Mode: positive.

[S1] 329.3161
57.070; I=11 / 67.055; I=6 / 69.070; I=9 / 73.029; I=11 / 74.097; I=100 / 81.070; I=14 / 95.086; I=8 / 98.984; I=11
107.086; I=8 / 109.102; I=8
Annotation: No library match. Ranked ion formulas (unconfirmed): C19H41N2O2+ (score 0.52, explains 72%). If right, neutral C19H40N2O2, [M+H]+. Under C19H41N2O2+: fragments: 109.102 C8H13+, 107.086 C8H11+, 95.086 C7H11+, 81.070 C6H9+, 74.097 C4H12N+, 73.029 C3H5O2+, 69.070 C5H9+, 67.055 C5H7+, 57.070 C4H9+. Elutes at 7.8 min.

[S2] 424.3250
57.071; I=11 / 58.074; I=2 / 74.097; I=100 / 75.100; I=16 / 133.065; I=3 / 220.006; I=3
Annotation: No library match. Formula: undetermined. By mass alone: 74.097 C4H12N+, 57.071 C4H9+. Elutes at 7.9 min.

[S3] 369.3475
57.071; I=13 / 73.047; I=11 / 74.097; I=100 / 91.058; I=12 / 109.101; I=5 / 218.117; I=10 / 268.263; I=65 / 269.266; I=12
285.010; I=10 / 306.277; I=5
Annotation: Best ion formula, uncertain: C22H45N2O2+. Elutes at 7.8 min.

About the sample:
Source given for the study: environmental samples
MS platform: Q Exactive HF
Preparation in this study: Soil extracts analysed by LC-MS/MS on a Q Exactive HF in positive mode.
Method: positive mode LC-MS/MS, Q Exactive HF
Material: forest soil
Setting: forest
Data set: Tuebingen Forest Soil Meta-Metabolome
Accession: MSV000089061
